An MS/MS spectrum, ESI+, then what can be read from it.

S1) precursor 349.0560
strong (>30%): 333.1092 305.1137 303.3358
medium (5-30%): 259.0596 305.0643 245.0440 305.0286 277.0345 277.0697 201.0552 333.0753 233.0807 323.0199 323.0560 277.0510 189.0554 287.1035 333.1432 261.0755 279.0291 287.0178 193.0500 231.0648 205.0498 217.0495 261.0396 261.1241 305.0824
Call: Tentative composition C16H13O9+. tR 130 s.

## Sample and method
Mass spectrometer: Orbitrap QExactive HF
Preparation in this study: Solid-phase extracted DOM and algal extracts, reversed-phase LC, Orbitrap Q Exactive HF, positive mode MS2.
Sample: run type: standard; material: Suwannee River NOM reference standard
Dataset: DOM Interlab-LCMS 2021 - lab15
